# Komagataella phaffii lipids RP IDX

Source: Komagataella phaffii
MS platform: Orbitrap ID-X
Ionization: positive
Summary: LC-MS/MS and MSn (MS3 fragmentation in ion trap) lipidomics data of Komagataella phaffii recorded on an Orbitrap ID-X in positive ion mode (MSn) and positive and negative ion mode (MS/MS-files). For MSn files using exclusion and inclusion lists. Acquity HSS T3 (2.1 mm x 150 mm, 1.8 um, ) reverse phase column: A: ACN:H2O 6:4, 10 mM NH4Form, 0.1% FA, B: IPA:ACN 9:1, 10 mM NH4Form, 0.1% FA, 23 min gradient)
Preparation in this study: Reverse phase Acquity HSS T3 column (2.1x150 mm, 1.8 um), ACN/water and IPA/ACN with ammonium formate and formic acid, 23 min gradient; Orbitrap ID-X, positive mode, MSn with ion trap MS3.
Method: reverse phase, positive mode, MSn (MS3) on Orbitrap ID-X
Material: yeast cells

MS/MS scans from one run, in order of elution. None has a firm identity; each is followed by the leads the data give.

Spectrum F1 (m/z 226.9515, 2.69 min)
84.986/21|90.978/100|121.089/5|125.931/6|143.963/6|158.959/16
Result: Likely inorganic or metal-containing ion.

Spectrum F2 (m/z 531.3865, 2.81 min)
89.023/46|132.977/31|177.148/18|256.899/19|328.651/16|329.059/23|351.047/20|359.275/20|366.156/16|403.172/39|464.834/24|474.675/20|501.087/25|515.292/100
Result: Composition C27H56NaO8+; not identified further. This ion alone may not settle the call. Much of the strong signal is not assigned to this ion.

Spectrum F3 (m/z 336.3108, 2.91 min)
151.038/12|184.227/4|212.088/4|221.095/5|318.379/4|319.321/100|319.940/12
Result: Composition C18H42NO4+; not identified further. This scan alone may not settle the call. Much of the strong signal is not assigned to this ion.

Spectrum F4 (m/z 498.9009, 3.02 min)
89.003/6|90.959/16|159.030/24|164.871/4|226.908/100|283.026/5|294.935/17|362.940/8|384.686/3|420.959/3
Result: Likely inorganic or metal-containing ion.

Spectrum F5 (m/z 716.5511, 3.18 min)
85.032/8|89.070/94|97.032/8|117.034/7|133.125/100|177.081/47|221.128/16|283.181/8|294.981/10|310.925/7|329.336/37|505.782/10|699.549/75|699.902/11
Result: Ion formula probably C36H78NO12+. This scan alone may not settle the call. Much of the strong signal is not assigned to this ion.

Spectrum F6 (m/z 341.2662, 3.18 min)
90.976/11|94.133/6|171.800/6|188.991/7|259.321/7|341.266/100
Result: Composition C18H38NaO4+; not identified further. This ion alone may not settle the call.

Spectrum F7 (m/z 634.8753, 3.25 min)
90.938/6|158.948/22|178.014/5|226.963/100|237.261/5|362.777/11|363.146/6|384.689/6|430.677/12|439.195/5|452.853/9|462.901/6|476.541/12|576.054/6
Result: Likely inorganic or metal-containing ion.

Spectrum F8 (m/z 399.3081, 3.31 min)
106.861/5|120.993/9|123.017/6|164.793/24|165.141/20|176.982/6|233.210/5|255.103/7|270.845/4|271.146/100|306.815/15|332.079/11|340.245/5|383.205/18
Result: Composition C21H44NaO5+; not identified further. This ion alone may not settle the call. Much of the strong signal is not assigned to this ion.

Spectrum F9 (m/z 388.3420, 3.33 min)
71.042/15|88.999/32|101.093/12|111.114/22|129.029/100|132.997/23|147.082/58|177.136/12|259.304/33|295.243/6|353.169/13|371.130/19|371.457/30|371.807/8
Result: Ion formula probably C22H46NO4+. Much of the strong signal is not assigned to this ion.

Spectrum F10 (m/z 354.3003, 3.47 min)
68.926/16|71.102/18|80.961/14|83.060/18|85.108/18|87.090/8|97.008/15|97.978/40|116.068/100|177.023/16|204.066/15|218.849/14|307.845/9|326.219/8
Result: Composition C21H40NO3+; not identified further. This scan alone may not settle the call.

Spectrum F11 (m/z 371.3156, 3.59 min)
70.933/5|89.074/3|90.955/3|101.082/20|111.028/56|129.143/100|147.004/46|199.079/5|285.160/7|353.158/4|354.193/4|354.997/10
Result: Composition C22H43O4+; not identified further. This scan alone may not settle the call. Much of the strong signal is not assigned to this ion.

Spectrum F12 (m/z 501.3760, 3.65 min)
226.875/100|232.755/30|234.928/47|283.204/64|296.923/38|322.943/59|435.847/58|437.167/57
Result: Composition C26H54NaO7+; not identified further. This ion alone may not settle the call.

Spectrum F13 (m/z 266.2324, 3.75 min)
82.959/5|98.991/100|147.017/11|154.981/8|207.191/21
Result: Ion formula probably C13H32NO4+. This ion alone may not settle the call. Much of the strong signal is not assigned to this ion.

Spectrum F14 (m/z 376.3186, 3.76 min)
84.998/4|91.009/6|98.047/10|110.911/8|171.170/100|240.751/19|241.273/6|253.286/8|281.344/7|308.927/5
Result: Ion formula probably C22H43NNaO2+. This ion alone may not settle the call.

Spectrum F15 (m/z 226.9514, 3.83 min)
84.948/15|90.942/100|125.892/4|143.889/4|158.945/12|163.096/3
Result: Likely inorganic or metal-containing ion.

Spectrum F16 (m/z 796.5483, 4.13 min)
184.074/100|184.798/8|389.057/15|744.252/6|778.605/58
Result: Ion formula probably C44H79NO9P+.

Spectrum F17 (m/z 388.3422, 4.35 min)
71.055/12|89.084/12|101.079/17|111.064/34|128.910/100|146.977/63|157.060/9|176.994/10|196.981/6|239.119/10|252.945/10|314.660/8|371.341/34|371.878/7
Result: Ion formula probably C22H46NO4+. This ion alone may not settle the call. Much of the strong signal is not assigned to this ion.

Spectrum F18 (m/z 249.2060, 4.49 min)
57.070/9 <C4H9+ (loss of C9H20O4)>|59.049/100 <C3H7O+ (loss of C10H22O3)>|77.895/3|115.111/13 <C7H15O+ (loss of C6H14O3)>|117.091/8 <C6H13O2+ (loss of C7H16O2)>|147.094/4|147.100/5 <C7H15O3+ (loss of C6H14O)>|147.107/11|147.114/5|147.121/4|147.127/5|157.120/3|173.153/7 <C10H21O2+ (loss of C3H8O2)>|180.904/4
Result: Ion formula probably C13H29O4+. The call may need more than this one scan.

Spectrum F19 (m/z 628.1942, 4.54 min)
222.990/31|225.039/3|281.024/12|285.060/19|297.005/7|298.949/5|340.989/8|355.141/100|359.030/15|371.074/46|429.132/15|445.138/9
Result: Likely siloxane background ion. This scan alone may not settle the call.

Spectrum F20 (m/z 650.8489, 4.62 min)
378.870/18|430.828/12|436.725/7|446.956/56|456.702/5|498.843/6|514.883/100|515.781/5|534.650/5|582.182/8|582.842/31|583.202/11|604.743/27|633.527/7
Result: Likely inorganic or metal-containing ion.

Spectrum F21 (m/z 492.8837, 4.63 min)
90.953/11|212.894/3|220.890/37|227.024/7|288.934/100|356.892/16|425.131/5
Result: Likely inorganic or metal-containing ion.

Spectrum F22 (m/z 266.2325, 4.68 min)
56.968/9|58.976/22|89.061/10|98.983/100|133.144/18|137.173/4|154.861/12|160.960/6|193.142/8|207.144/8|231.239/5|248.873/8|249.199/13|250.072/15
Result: Composition C13H32NO4+; not identified further. This ion alone may not settle the call. Much of the strong signal is not assigned to this ion.

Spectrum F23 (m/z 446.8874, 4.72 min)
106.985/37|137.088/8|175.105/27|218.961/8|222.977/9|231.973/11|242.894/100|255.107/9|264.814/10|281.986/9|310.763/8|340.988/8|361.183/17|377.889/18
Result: Likely inorganic or metal-containing ion.

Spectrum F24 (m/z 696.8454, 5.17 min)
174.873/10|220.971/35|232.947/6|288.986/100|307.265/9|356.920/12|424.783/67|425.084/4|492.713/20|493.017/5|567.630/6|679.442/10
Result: Likely inorganic or metal-containing ion.

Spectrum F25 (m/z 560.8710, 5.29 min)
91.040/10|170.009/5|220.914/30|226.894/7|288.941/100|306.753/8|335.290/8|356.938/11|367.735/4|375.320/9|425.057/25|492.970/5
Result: Likely inorganic or metal-containing ion.

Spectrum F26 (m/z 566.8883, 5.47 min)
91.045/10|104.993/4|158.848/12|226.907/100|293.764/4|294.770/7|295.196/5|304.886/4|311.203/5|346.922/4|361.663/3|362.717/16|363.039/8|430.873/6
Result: Likely inorganic or metal-containing ion.

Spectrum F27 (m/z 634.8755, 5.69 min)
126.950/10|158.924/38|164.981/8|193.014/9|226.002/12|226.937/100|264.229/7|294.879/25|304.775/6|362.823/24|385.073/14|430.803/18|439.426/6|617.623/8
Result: Likely inorganic or metal-containing ion.

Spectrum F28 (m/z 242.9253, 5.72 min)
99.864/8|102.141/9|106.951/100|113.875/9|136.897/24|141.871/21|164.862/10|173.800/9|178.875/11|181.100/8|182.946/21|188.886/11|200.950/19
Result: Likely inorganic or metal-containing ion.

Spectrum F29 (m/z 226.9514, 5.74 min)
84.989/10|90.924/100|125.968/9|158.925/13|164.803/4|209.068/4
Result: Likely inorganic or metal-containing ion.
